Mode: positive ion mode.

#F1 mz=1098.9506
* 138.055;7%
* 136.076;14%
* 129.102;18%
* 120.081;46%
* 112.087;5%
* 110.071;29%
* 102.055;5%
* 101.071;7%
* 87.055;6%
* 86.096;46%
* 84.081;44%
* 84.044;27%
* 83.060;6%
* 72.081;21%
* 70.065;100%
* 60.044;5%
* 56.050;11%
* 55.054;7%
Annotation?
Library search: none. No formula scored well. By mass alone: 138.055 C7H8NO2+, 136.076 C8H10NO+, 112.087 C5H10N3+, 110.071 C5H8N3+, 102.055 C4H8NO2+, 101.071 C4H9N2O+, 87.055 C3H7N2O+, 86.096 C5H12N+, 84.081 C5H10N+, 84.044 C4H6NO+, 83.060 C4H7N2+, 72.081 C4H10N+, 70.065 C4H8N+, 60.044 C2H6NO+, 56.050 C3H6N+, 55.054 C4H7+. RT 319 s.

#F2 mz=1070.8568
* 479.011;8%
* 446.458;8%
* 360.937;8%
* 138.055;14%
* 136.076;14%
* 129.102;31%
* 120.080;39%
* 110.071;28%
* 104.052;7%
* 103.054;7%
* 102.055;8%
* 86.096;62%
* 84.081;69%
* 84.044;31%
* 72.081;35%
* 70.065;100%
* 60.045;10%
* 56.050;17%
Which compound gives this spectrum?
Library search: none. No formula scored well. By mass alone: 138.055 C7H8NO2+, 136.076 C8H10NO+, 110.071 C5H8N3+, 103.054 C8H7+, 102.055 C4H8NO2+, 86.096 C5H12N+, 84.081 C5H10N+, 84.044 C4H6NO+, 72.081 C4H10N+, 70.065 C4H8N+, 60.045 C2H6NO+, 56.050 C3H6N+. RT 321 s.

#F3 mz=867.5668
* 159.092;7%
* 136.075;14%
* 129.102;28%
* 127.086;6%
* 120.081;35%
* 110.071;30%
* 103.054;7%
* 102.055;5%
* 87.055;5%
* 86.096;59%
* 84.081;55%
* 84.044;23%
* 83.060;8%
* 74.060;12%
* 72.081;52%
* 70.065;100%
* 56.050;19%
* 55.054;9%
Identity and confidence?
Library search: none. No formula scored well. By mass alone: 159.092 C10H11N2+, 127.086 C6H11N2O+, 110.071 C5H8N3+, 103.054 C8H7+, 102.055 C4H8NO2+, 87.055 C3H7N2O+, 86.096 C5H12N+, 84.081 C5H10N+, 84.044 C4H6NO+, 83.060 C4H7N2+, 74.060 C3H8NO+, 72.081 C4H10N+, 70.065 C4H8N+, 56.050 C3H6N+, 55.054 C4H7+. RT 319 s.

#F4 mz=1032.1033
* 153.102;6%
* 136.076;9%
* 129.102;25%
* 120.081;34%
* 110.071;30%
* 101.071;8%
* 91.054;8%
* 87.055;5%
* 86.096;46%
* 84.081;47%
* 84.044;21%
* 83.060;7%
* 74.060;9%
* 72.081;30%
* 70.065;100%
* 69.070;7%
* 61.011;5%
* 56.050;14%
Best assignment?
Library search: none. No formula scored well. By mass alone: 153.102 C8H13N2O+, 136.076 C8H10NO+, 110.071 C5H8N3+, 101.071 C4H9N2O+, 91.054 C7H7+, 87.055 C3H7N2O+, 86.096 C5H12N+, 84.081 C5H10N+, 84.044 C4H6NO+, 83.060 C4H7N2+, 74.060 C3H8NO+, 72.081 C4H10N+, 70.065 C4H8N+, 69.070 C5H9+, 56.050 C3H6N+. RT 322 s.

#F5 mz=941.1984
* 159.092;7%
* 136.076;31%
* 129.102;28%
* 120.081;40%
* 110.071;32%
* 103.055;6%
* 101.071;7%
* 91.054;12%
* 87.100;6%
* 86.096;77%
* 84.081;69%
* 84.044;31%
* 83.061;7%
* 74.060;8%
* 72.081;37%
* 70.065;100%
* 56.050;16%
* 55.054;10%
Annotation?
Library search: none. No formula scored well. By mass alone: 136.076 C8H10NO+, 110.071 C5H8N3+, 103.055 C8H7+, 101.071 C4H9N2O+, 91.054 C7H7+, 86.096 C5H12N+, 84.081 C5H10N+, 84.044 C4H6NO+, 83.061 C4H7N2+, 74.060 C3H8NO+, 72.081 C4H10N+, 70.065 C4H8N+, 56.050 C3H6N+, 55.054 C4H7+. RT 318 s.

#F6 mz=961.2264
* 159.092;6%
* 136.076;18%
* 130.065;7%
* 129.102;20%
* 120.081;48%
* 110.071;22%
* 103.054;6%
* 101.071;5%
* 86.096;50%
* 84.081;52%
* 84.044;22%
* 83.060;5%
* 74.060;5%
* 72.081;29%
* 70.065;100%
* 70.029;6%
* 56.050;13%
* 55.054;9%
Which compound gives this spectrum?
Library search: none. No formula scored well. By mass alone: 159.092 C10H11N2+, 136.076 C8H10NO+, 130.065 C9H8N+, 110.071 C5H8N3+, 103.054 C8H7+, 101.071 C4H9N2O+, 86.096 C5H12N+, 84.081 C5H10N+, 84.044 C4H6NO+, 83.060 C4H7N2+, 74.060 C3H8NO+, 72.081 C4H10N+, 70.065 C4H8N+, 70.029 C3H4NO+, 56.050 C3H6N+, 55.054 C4H7+. RT 320 s.

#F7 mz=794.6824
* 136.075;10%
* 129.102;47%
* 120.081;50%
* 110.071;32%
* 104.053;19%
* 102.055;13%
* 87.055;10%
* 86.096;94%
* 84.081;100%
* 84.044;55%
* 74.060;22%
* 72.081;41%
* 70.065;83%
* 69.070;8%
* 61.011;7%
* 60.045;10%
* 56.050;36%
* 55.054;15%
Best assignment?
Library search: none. No formula scored well. By mass alone: 136.075 C8H10NO+, 110.071 C5H8N3+, 102.055 C4H8NO2+, 87.055 C3H7N2O+, 86.096 C5H12N+, 84.081 C5H10N+, 84.044 C4H6NO+, 74.060 C3H8NO+, 72.081 C4H10N+, 70.065 C4H8N+, 69.070 C5H9+, 60.045 C2H6NO+, 56.050 C3H6N+, 55.054 C4H7+. RT 318 s.

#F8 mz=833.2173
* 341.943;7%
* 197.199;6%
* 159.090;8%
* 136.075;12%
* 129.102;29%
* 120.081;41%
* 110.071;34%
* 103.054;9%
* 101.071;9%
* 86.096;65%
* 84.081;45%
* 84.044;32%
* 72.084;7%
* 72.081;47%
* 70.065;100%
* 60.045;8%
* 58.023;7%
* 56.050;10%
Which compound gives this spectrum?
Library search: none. No formula scored well. By mass alone: 110.071 C5H8N3+, 103.054 C8H7+, 101.071 C4H9N2O+, 86.096 C5H12N+, 84.081 C5H10N+, 84.044 C4H6NO+, 72.081 C4H10N+, 70.065 C4H8N+, 60.045 C2H6NO+, 56.050 C3H6N+. RT 319 s.

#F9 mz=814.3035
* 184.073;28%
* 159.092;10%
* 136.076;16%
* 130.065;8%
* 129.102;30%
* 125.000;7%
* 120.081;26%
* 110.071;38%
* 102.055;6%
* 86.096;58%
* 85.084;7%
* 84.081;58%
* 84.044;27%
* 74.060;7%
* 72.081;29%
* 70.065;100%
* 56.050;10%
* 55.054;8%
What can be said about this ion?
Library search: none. No formula scored well. By mass alone: 159.092 C10H11N2+, 136.076 C8H10NO+, 130.065 C9H8N+, 110.071 C5H8N3+, 102.055 C4H8NO2+, 86.096 C5H12N+, 84.081 C5H10N+, 84.044 C4H6NO+, 74.060 C3H8NO+, 72.081 C4H10N+, 70.065 C4H8N+, 56.050 C3H6N+, 55.054 C4H7+. RT 322 s.

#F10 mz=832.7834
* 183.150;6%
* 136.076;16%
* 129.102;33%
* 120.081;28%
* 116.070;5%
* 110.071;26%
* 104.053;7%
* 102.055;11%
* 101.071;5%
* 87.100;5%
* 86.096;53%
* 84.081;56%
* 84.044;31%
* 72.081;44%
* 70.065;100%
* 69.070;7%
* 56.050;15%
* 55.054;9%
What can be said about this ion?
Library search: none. No formula scored well. By mass alone: 136.076 C8H10NO+, 116.070 C5H10NO2+, 110.071 C5H8N3+, 102.055 C4H8NO2+, 101.071 C4H9N2O+, 86.096 C5H12N+, 84.081 C5H10N+, 84.044 C4H6NO+, 72.081 C4H10N+, 70.065 C4H8N+, 69.070 C5H9+, 56.050 C3H6N+, 55.054 C4H7+. RT 317 s.

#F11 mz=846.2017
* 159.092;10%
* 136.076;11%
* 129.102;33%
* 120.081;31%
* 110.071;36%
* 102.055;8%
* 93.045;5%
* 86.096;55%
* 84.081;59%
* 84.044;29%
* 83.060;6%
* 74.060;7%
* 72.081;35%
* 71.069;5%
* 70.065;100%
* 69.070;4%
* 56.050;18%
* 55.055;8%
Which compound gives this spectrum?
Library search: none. No formula scored well. By mass alone: 159.092 C10H11N2+, 136.076 C8H10NO+, 110.071 C5H8N3+, 102.055 C4H8NO2+, 86.096 C5H12N+, 84.081 C5H10N+, 84.044 C4H6NO+, 83.060 C4H7N2+, 74.060 C3H8NO+, 72.081 C4H10N+, 70.065 C4H8N+, 56.050 C3H6N+, 55.055 C4H7+. RT 316 s.

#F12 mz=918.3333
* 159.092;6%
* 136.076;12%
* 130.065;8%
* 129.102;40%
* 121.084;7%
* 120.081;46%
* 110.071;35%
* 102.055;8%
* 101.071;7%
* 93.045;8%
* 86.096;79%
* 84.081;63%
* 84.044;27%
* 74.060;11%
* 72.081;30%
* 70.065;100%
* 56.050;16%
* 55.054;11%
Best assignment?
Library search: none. No formula scored well. By mass alone: 159.092 C10H11N2+, 136.076 C8H10NO+, 130.065 C9H8N+, 110.071 C5H8N3+, 102.055 C4H8NO2+, 101.071 C4H9N2O+, 93.045 C5H5N2+, 86.096 C5H12N+, 84.081 C5H10N+, 84.044 C4H6NO+, 74.060 C3H8NO+, 72.081 C4H10N+, 70.065 C4H8N+, 56.050 C3H6N+, 55.054 C4H7+. RT 320 s.

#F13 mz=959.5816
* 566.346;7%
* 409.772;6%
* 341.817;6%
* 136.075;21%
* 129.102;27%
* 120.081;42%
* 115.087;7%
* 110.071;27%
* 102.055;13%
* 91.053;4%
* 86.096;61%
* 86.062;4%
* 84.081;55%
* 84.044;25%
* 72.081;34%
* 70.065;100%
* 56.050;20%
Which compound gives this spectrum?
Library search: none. No formula scored well. By mass alone: 136.075 C8H10NO+, 115.087 C5H11N2O+, 110.071 C5H8N3+, 102.055 C4H8NO2+, 86.096 C5H12N+, 84.081 C5H10N+, 84.044 C4H6NO+, 72.081 C4H10N+, 70.065 C4H8N+, 56.050 C3H6N+. RT 316 s.

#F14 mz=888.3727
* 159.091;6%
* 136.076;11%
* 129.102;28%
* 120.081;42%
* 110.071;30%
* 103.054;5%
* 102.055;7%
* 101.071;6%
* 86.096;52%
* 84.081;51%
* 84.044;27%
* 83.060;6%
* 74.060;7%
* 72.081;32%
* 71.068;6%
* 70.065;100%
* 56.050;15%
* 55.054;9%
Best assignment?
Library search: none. No formula scored well. By mass alone: 159.091 C10H11N2+, 136.076 C8H10NO+, 110.071 C5H8N3+, 103.054 C8H7+, 102.055 C4H8NO2+, 101.071 C4H9N2O+, 86.096 C5H12N+, 84.081 C5H10N+, 84.044 C4H6NO+, 83.060 C4H7N2+, 74.060 C3H8NO+, 72.081 C4H10N+, 70.065 C4H8N+, 56.050 C3H6N+, 55.054 C4H7+. RT 322 s.

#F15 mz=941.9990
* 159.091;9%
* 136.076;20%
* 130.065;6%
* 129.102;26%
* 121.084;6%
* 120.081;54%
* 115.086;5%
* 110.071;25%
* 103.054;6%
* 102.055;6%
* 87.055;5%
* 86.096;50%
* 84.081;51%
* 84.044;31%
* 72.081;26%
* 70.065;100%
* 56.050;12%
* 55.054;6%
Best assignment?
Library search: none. No formula scored well. By mass alone: 159.091 C10H11N2+, 136.076 C8H10NO+, 130.065 C9H8N+, 115.086 C5H11N2O+, 110.071 C5H8N3+, 103.054 C8H7+, 102.055 C4H8NO2+, 87.055 C3H7N2O+, 86.096 C5H12N+, 84.081 C5H10N+, 84.044 C4H6NO+, 72.081 C4H10N+, 70.065 C4H8N+, 56.050 C3H6N+, 55.054 C4H7+. RT 317 s.

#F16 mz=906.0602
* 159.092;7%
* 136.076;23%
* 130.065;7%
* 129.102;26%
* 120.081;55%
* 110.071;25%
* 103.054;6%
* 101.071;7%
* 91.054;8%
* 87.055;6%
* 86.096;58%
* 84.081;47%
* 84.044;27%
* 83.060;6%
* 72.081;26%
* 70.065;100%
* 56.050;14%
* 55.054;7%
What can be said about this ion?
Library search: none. No formula scored well. By mass alone: 159.092 C10H11N2+, 136.076 C8H10NO+, 130.065 C9H8N+, 110.071 C5H8N3+, 103.054 C8H7+, 101.071 C4H9N2O+, 91.054 C7H7+, 87.055 C3H7N2O+, 86.096 C5H12N+, 84.081 C5H10N+, 84.044 C4H6NO+, 83.060 C4H7N2+, 72.081 C4H10N+, 70.065 C4H8N+, 56.050 C3H6N+, 55.054 C4H7+. RT 319 s.

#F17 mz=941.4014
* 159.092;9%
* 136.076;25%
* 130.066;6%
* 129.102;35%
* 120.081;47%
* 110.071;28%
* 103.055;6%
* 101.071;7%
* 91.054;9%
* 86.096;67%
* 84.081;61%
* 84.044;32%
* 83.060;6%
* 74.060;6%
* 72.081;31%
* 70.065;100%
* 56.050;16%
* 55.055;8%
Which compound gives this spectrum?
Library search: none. No formula scored well. By mass alone: 159.092 C10H11N2+, 136.076 C8H10NO+, 130.066 C9H8N+, 110.071 C5H8N3+, 103.055 C8H7+, 101.071 C4H9N2O+, 91.054 C7H7+, 86.096 C5H12N+, 84.081 C5H10N+, 84.044 C4H6NO+, 83.060 C4H7N2+, 74.060 C3H8NO+, 72.081 C4H10N+, 70.065 C4H8N+, 56.050 C3H6N+, 55.055 C4H7+. RT 318 s.

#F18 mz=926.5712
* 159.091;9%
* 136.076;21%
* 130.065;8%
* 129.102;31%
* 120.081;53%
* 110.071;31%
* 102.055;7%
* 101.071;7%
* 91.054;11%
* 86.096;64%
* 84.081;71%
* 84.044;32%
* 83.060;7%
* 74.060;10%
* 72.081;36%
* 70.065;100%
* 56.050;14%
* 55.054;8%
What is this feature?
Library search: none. No formula scored well. By mass alone: 159.091 C10H11N2+, 136.076 C8H10NO+, 130.065 C9H8N+, 110.071 C5H8N3+, 102.055 C4H8NO2+, 101.071 C4H9N2O+, 91.054 C7H7+, 86.096 C5H12N+, 84.081 C5H10N+, 84.044 C4H6NO+, 83.060 C4H7N2+, 74.060 C3H8NO+, 72.081 C4H10N+, 70.065 C4H8N+, 56.050 C3H6N+, 55.054 C4H7+. RT 317 s.

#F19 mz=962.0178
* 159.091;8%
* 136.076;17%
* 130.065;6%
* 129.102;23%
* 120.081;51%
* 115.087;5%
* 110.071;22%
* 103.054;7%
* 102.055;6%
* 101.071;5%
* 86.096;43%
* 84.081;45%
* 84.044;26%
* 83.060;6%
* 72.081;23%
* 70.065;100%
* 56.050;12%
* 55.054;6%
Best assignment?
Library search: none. No formula scored well. By mass alone: 159.091 C10H11N2+, 136.076 C8H10NO+, 130.065 C9H8N+, 115.087 C5H11N2O+, 110.071 C5H8N3+, 103.054 C8H7+, 102.055 C4H8NO2+, 101.071 C4H9N2O+, 86.096 C5H12N+, 84.081 C5H10N+, 84.044 C4H6NO+, 83.060 C4H7N2+, 72.081 C4H10N+, 70.065 C4H8N+, 56.050 C3H6N+, 55.054 C4H7+. RT 316 s.

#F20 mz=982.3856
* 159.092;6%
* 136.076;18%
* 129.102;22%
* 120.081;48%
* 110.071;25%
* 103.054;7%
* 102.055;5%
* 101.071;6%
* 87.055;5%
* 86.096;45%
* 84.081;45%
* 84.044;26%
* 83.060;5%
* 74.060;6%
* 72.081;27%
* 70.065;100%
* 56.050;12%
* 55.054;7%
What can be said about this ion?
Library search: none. No formula scored well. By mass alone: 159.092 C10H11N2+, 136.076 C8H10NO+, 110.071 C5H8N3+, 103.054 C8H7+, 102.055 C4H8NO2+, 101.071 C4H9N2O+, 87.055 C3H7N2O+, 86.096 C5H12N+, 84.081 C5H10N+, 84.044 C4H6NO+, 83.060 C4H7N2+, 74.060 C3H8NO+, 72.081 C4H10N+, 70.065 C4H8N+, 56.050 C3H6N+, 55.054 C4H7+. RT 318 s.

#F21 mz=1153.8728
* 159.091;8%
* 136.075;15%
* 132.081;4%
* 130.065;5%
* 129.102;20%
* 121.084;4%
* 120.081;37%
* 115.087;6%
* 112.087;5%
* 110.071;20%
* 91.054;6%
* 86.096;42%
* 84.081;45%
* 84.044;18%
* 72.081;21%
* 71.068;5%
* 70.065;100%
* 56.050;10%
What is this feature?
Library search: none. No formula scored well. By mass alone: 159.091 C10H11N2+, 136.075 C8H10NO+, 115.087 C5H11N2O+, 110.071 C5H8N3+, 91.054 C7H7+, 86.096 C5H12N+, 84.081 C5H10N+, 84.044 C4H6NO+, 72.081 C4H10N+, 70.065 C4H8N+, 56.050 C3H6N+. RT 318 s.

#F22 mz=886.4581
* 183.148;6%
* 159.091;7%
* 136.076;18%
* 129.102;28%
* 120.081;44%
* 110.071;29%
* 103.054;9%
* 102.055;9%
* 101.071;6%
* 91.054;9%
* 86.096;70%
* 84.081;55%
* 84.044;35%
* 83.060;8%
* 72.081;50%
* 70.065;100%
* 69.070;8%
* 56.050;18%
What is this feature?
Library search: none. No formula scored well. By mass alone: 159.091 C10H11N2+, 136.076 C8H10NO+, 110.071 C5H8N3+, 103.054 C8H7+, 102.055 C4H8NO2+, 101.071 C4H9N2O+, 91.054 C7H7+, 86.096 C5H12N+, 84.081 C5H10N+, 84.044 C4H6NO+, 83.060 C4H7N2+, 72.081 C4H10N+, 70.065 C4H8N+, 69.070 C5H9+, 56.050 C3H6N+. RT 318 s.

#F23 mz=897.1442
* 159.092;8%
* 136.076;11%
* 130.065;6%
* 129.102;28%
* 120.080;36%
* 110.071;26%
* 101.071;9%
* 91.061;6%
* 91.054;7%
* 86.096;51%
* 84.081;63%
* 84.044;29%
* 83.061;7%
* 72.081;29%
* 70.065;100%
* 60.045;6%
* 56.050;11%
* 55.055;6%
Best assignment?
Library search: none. No formula scored well. By mass alone: 159.092 C10H11N2+, 130.065 C9H8N+, 110.071 C5H8N3+, 101.071 C4H9N2O+, 91.054 C7H7+, 86.096 C5H12N+, 84.081 C5H10N+, 84.044 C4H6NO+, 83.061 C4H7N2+, 72.081 C4H10N+, 70.065 C4H8N+, 60.045 C2H6NO+, 56.050 C3H6N+, 55.055 C4H7+. RT 319 s.

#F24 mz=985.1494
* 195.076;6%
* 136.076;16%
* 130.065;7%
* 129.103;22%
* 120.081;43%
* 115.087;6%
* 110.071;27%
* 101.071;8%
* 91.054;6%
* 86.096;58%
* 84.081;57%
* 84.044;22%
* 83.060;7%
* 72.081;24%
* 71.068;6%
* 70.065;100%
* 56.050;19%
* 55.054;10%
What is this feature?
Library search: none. No formula scored well. By mass alone: 136.076 C8H10NO+, 130.065 C9H8N+, 115.087 C5H11N2O+, 110.071 C5H8N3+, 101.071 C4H9N2O+, 91.054 C7H7+, 86.096 C5H12N+, 84.081 C5H10N+, 84.044 C4H6NO+, 83.060 C4H7N2+, 72.081 C4H10N+, 70.065 C4H8N+, 56.050 C3H6N+, 55.054 C4H7+. RT 316 s.

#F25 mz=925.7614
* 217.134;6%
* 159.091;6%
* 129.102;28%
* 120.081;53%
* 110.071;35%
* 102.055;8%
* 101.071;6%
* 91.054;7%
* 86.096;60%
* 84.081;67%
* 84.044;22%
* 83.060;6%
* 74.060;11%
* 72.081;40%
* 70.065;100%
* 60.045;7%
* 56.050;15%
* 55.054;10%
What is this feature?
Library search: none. No formula scored well. By mass alone: 159.091 C10H11N2+, 110.071 C5H8N3+, 102.055 C4H8NO2+, 101.071 C4H9N2O+, 91.054 C7H7+, 86.096 C5H12N+, 84.081 C5H10N+, 84.044 C4H6NO+, 83.060 C4H7N2+, 74.060 C3H8NO+, 72.081 C4H10N+, 70.065 C4H8N+, 60.045 C2H6NO+, 56.050 C3H6N+, 55.054 C4H7+. RT 322 s.

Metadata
Source: Mus musculus
Instrument: Q Exactive
Extract: 70% methanol
Material: liver
Genotype: wild type
Title: BAAT knockout mouse metabolome
